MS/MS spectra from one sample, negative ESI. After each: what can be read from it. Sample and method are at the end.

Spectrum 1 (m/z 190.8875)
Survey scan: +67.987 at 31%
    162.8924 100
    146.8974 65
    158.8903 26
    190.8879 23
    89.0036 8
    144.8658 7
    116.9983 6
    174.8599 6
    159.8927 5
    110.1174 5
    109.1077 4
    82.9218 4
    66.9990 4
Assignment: Reads as inorganic or metal-containing ion. Estimated probability 0.80. Observed at 36.0 min. Collision energy 21.5.

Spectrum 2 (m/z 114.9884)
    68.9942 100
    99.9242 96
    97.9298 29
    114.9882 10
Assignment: Reads as inorganic or metal-containing ion. A better scan would help confirm this. Estimated probability 0.78. The spectrum may be mixed. Observed at 36.0 min. Collision energy 21.5.

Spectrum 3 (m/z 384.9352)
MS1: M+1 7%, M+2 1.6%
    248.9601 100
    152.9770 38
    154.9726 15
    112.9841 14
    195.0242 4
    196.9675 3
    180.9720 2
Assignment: Reads as inorganic or metal-containing ion. Estimated probability 0.80. Observed at 36.0 min. Collision energy 21.5.

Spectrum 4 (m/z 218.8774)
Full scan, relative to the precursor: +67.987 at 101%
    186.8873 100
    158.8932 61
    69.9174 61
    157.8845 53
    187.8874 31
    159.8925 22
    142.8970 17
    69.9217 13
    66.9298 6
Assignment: Reads as inorganic or metal-containing ion. Estimated probability 0.80. Observed at 36.0 min. Collision energy 21.5.

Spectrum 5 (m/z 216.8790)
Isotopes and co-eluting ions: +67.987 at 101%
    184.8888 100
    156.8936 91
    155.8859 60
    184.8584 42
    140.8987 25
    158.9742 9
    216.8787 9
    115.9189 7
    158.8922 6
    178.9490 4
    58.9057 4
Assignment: Reads as inorganic or metal-containing ion. Estimated probability 0.80. Observed at 36.0 min. Collision energy 21.5.

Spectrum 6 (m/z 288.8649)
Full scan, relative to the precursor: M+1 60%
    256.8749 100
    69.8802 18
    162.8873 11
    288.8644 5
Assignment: Reads as inorganic or metal-containing ion. A better scan would help confirm this. Estimated probability 0.78. Observed at 36.0 min. Collision energy 21.5.

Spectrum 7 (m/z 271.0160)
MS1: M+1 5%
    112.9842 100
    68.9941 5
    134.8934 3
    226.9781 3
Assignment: Reads as inorganic or metal-containing ion. Estimated probability 0.80. Observed at 36.0 min. Collision energy 21.5.

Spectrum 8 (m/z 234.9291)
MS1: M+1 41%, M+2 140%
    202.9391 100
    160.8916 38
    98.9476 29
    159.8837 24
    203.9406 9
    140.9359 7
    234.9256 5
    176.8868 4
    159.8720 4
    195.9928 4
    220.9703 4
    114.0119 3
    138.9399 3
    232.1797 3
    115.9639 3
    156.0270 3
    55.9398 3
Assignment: Reads as inorganic or metal-containing ion. Estimated probability 0.80. Observed at 36.0 min. Collision energy 21.5.

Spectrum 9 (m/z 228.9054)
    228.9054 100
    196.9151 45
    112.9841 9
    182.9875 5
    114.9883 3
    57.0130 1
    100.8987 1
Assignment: Reads as inorganic or metal-containing ion. Estimated probability 0.80. Observed at 36.0 min. Collision energy 21.5.

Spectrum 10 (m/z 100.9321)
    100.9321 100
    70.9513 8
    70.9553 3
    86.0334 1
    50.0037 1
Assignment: Reads as inorganic or metal-containing ion. Estimated probability 0.65. Observed at 36.0 min. Collision energy 21.5.

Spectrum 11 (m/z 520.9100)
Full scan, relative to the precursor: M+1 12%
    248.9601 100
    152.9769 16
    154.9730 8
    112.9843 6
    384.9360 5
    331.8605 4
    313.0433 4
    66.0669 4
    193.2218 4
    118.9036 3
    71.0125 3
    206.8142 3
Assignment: Reads as inorganic or metal-containing ion. Estimated probability 0.80. Observed at 36.0 min. Collision energy 21.5.

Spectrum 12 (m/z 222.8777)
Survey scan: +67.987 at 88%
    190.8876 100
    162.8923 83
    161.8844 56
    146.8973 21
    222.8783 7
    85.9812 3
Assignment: Reads as inorganic or metal-containing ion. Estimated probability 0.80. Observed at 36.0 min. Collision energy 21.5.

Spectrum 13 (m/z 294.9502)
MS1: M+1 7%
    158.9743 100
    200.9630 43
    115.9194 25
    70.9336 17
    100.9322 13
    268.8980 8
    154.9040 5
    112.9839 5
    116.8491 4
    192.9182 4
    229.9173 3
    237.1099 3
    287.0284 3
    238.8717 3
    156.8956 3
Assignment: Reads as inorganic or metal-containing ion. Estimated probability 0.80. Observed at 36.0 min. Collision energy 21.5.

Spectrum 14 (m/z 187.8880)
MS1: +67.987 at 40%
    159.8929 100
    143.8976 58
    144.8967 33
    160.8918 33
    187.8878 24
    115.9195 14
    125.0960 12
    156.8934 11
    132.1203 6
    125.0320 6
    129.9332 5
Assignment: Reads as inorganic or metal-containing ion. Estimated probability 0.80. Observed at 36.0 min. Collision energy 21.5.

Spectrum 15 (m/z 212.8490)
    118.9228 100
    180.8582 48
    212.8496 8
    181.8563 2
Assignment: Reads as inorganic or metal-containing ion. Estimated probability 0.80. The spectrum may be mixed. Observed at 36.0 min. Collision energy 21.5.

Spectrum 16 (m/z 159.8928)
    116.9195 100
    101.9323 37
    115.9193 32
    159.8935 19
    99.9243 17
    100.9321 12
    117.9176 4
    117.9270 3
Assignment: Reads as inorganic or metal-containing ion. Estimated probability 0.80. The spectrum may be mixed. Observed at 36.0 min. Collision energy 21.5.

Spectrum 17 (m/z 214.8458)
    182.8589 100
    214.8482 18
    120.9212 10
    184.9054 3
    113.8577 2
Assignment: Reads as inorganic or metal-containing ion. Estimated probability 0.65. The spectrum may be mixed. Observed at 36.0 min. Collision energy 21.5.

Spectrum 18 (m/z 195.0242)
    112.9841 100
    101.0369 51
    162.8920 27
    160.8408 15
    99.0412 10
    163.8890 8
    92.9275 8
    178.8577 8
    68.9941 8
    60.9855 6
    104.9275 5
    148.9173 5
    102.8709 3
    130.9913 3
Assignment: Reads as inorganic or metal-containing ion. Estimated probability 0.80. The spectrum may be mixed. Observed at 36.0 min. Collision energy 21.5.

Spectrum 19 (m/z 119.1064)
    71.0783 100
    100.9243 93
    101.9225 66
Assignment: Reads as inorganic or metal-containing ion. A better scan would help confirm this. Estimated probability 0.78. The spectrum may be mixed. Observed at 36.0 min. Collision energy 21.5.

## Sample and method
Species: Solanum lycopersicum
Instrument: Thermo Q Exactive Plus Orbitrap
Extract: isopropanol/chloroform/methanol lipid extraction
Strain: Moneymaker
Material: roots
Method: C30 reversed phase, negative mode
Treatment: hypoxia (48 h waterlogging)
This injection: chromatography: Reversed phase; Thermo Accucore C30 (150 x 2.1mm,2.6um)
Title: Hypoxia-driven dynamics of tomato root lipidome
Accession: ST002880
